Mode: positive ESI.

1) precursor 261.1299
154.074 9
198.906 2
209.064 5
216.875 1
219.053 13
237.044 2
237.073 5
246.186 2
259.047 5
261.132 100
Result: Tentative composition C10H22NaO6+. This ion alone may not settle the call. RT 62 s.

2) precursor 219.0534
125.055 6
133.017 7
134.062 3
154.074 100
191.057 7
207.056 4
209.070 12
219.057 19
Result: Likely calcium adduct ion: CaC7H15O5+. A better scan would help confirm this. RT 69 s.

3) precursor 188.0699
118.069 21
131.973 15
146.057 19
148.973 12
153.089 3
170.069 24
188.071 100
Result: The ion is C11H10NO2+. A better scan would help confirm this. RT 70 s.

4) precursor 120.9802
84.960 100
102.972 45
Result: Likely calcium adduct ion: CaCH5O4+. A better scan would help confirm this. RT 73 s.

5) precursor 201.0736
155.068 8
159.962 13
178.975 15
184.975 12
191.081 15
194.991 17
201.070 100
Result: Reads as inorganic or metal-containing ion. A better scan would help confirm this. RT 75 s.

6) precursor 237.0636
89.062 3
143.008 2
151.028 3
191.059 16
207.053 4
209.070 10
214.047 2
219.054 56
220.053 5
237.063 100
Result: Reads as metal adduct ion. RT 77 s.

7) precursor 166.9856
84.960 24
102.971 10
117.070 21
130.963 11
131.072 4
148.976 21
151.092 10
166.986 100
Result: Reads as inorganic or metal-containing ion. A better scan would help confirm this. RT 78 s.

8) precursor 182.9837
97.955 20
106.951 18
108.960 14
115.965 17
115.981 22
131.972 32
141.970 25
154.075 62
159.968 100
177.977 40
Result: Reads as inorganic or metal-containing ion. A better scan would help confirm this. RT 79 s.

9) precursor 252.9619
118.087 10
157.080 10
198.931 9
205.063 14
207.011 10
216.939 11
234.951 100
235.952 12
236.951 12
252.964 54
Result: Reads as inorganic or metal-containing ion. RT 80 s.

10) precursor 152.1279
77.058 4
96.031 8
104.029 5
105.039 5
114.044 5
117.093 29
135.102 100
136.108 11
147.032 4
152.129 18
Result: Ion C6H18NO3+, likely [M+NH4]+ of C6H14O3; structure open. Class: Organooxygen compounds. RT 85 s.
Structure candidates for C6H14O3 [M+NH4]+, most likely first: 0.17 1,1'-oxydi-2-propanol, CC(O)COCC(C)O; 0.12 poly(propylene glycol) macromolecule, CC(O)COC(C)CO; 0.07 3-(3-hydroxypropoxy)propan-1-ol, OCCCOCCCO; 0.64 something else
Annotated peaks: m/z 77.058 C3H9O2+ (loss of C3H9NO); m/z 117.093 C6H13O2+ (loss of H2O + NH3); m/z 135.102 C6H15O3+ (loss of NH3); m/z 152.129 C6H18NO3+ precursor

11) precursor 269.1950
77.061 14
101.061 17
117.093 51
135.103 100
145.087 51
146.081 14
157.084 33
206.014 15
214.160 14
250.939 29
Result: Tentative composition C12H29O6+. A better scan would help confirm this. RT 88 s.
Annotated peaks: m/z 77.061 C3H9O2+ (loss of C9H20O4); m/z 101.061 C5H9O2+ (loss of C7H20O4); m/z 117.093 C6H13O2+ (loss of C6H16O4); m/z 135.103 C6H15O3+ (loss of C6H14O3); m/z 145.087 C7H13O3+ (loss of C5H16O3)

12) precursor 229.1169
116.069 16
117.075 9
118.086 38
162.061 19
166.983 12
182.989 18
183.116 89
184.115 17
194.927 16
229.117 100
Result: Tentative composition C10H17N2O4+. RT 88 s.

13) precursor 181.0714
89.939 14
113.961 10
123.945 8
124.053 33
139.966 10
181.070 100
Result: Tentative composition C7H9N4O2+. RT 90 s.

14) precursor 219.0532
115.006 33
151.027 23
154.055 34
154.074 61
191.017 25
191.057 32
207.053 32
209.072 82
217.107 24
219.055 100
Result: Likely calcium adduct ion: CaC7H15O5+. A better scan would help confirm this. RT 92 s.

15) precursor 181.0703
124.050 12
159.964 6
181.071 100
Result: Likely Theophylline, Cn1c(=O)c2[nH]cnc2n(C)c1=O (C7H8N4O2, [M+H]+). A better scan would help confirm this. RT 94 s.
Structure candidates for C7H8N4O2 [M+H]+, most likely first: 0.70 Theophylline, Cn1c(=O)c2[nH]cnc2n(C)c1=O; 0.09 Paraxanthine, Cn1c(O)nc2ncn(C)c2c1=O; 0.21 something else
Annotated peaks: m/z 124.050 C5H6N3O+ (loss of C2H3NO); m/z 181.071 C7H9N4O2+ precursor

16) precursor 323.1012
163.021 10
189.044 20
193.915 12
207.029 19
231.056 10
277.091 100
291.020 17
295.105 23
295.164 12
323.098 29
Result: Tentative composition C18H15N2O4+. A better scan would help confirm this. Much of the strong signal is not assigned to this ion. RT 96 s.

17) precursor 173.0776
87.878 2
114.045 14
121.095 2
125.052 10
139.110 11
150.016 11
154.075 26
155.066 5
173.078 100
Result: Tentative composition C6H14NaO4+. This ion alone may not settle the call. RT 98 s.

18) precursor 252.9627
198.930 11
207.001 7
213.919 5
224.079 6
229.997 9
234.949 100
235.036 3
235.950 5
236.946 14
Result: Reads as inorganic or metal-containing ion. RT 105 s.

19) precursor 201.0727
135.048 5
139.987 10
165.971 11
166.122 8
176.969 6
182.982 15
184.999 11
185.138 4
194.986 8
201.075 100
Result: Reads as inorganic or metal-containing ion. A better scan would help confirm this. RT 108 s.

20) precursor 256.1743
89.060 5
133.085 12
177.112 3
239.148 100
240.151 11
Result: Likely pentaethylene glycol, OCCOCCOCCOCCOCCO (C10H22O6, [M+NH4]+). A better scan would help confirm this. RT 108 s.
Structure candidates for C10H22O6 [M+NH4]+, most likely first: 0.78 pentaethylene glycol, OCCOCCOCCOCCOCCO; 0.22 something else
Annotated peaks: m/z 89.060 C4H9O2+ (loss of C6H17NO4); m/z 133.085 C6H13O3+ (loss of C4H13NO3); m/z 239.148 C10H23O6+ (loss of NH3)

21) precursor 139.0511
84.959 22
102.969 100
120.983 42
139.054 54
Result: Reads as inorganic or metal-containing ion. A better scan would help confirm this. RT 109 s.

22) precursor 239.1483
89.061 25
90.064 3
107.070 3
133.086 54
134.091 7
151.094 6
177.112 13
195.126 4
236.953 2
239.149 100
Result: Likely pentaethylene glycol, OCCOCCOCCOCCOCCO (C10H22O6, [M+H]+). Class: Organooxygen compounds. A better scan would help confirm this. RT 110 s.
Structure candidates for C10H22O6 [M+H]+, most likely first: 0.86 pentaethylene glycol, OCCOCCOCCOCCOCCO; 0.14 something else
Annotated peaks: m/z 89.061 C4H9O2+ (loss of C6H14O4); m/z 107.070 C4H11O3+ (loss of C6H12O3); m/z 133.086 C6H13O3+ (loss of C4H10O3); m/z 177.112 C8H17O4+ (loss of C2H6O2); m/z 239.149 C10H23O6+ precursor

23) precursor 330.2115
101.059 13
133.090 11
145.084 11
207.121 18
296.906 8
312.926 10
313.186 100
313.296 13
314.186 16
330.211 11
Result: Tentative composition C13H32NO8+. This ion alone may not settle the call. RT 114 s.
Annotated peaks: m/z 101.059 C5H9O2+; m/z 145.084 C7H13O3+ (loss of C6H19NO5); m/z 313.186 C13H29O8+ (loss of NH3); m/z 330.211 C13H32NO8+ precursor

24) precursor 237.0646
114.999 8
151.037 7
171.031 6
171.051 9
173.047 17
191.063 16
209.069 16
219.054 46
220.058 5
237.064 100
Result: Reads as metal adduct ion. RT 115 s.

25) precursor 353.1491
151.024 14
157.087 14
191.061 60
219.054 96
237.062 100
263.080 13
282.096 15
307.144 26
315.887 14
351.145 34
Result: Tentative composition C20H21N2O4+. A better scan would help confirm this. RT 117 s.

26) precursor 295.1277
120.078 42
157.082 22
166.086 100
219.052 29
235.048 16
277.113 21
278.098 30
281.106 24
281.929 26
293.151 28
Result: Likely Glutamylphenylalanine, NC(CCC(=O)NC(Cc1ccccc1)C(=O)O)C(=O)O (C14H18N2O5, [M+H]+). Class: Carboxylic acids and derivatives. RT 119 s.
Structure candidates for C14H18N2O5 [M+H]+, most likely first: 0.72 Glutamylphenylalanine, NC(CCC(=O)NC(Cc1ccccc1)C(=O)O)C(=O)O; 0.06 4-amino-4-[(1-carboxy-2-phenylethyl)carbamoyl]butanoic acid, NC(CCC(=O)O)C(=O)NC(Cc1ccccc1)C(=O)O; 0.22 something else
Annotated peaks: m/z 166.086 C9H12NO2+ (loss of C5H7NO3)

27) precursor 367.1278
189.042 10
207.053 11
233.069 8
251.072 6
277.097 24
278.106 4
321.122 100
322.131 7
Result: Formula candidates: C20H19N2O5+ (score 0.66, explains 79%). Top candidate: [M+H]+ of C20H18N2O5. If C20H19N2O5+: fragments: 321.122 C19H17N2O3+, 277.097 C17H13N2O2+, 251.072 C16H11O3+. Losses from the precursor: CH2O2 to 321.122. RT 127 s.

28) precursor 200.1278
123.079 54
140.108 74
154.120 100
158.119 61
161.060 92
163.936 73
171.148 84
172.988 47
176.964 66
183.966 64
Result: Tentative composition C10H18NO3+. RT 129 s.

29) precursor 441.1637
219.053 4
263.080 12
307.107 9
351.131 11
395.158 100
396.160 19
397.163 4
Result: Formula candidates: C23H25N2O7+ (score 0.54, explains 94%); C18H25N4O9+ (score 0.09, explains 94%). Top candidate: [M+H]+ of C23H24N2O7. If C23H25N2O7+: fragment formulas: 395.158 C22H23N2O5+, 307.107 C18H15N2O3+, 263.080 C16H11N2O2+. Losses from the precursor: CH2O2 to 395.158. RT 133 s.

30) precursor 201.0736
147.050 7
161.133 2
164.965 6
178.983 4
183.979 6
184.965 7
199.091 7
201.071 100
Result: Reads as inorganic or metal-containing ion. A better scan would help confirm this. RT 136 s.

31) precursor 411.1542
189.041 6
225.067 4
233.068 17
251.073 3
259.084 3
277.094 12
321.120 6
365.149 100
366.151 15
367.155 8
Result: Formula candidates: C22H23N2O6+ (score 0.63, explains 94%). Top candidate: [M+H]+ of C22H22N2O6. If C22H23N2O6+: fragments: 365.149 C21H21N2O4+, 189.041 C7H9O6+. Losses from the precursor: CH2O2 to 365.149. RT 139 s.

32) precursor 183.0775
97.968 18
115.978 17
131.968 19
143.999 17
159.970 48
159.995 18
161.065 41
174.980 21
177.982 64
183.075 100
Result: Reads as inorganic or metal-containing ion. A better scan would help confirm this. RT 141 s.

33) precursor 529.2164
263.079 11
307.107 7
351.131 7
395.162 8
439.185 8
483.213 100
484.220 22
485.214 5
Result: Formula candidates: C27H33N2O9+ (score 0.29, explains 95%); C31H33N2O4S+ (score 0.21, explains 95%). Losses from the precursor: CH2O2 to 483.213. RT 150 s.

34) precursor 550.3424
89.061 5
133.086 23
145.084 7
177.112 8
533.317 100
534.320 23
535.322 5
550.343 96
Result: Ion C23H52NO13+, likely [M+NH4]+ of C23H48O13; structure open. Class: Glycerolipids. RT 159 s.
Structure candidates for C23H48O13 [M+NH4]+, most likely first: 0.09 OCCOCCOCCOCCOCCOCC(O)COCCOCCOCCOCCOCCO (in silico); 0.04 OCCOCCOCCOCCOCCOCCOCC(O)COCCOCCOCCOCCO (in silico); 0.87 something else
Annotated peaks: m/z 89.061 C4H9O2+; m/z 133.086 C6H13O3+; m/z 145.084 C7H13O3+; m/z 177.112 C8H17O4+; m/z 533.317 C23H49O13+ (loss of NH3); m/z 550.343 C23H52NO13+ precursor

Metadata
Organism: Homo sapiens
Instrument: maXis
Study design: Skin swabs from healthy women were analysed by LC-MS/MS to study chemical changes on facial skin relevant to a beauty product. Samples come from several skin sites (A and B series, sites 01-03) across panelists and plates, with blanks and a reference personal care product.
Clinical group: healthy
Method: C18 reverse phase, ESI positive, maXis
Extract: ethanol-water 1:1
Material: facial skin swab
Dataset: Shiseido skin samples
MassIVE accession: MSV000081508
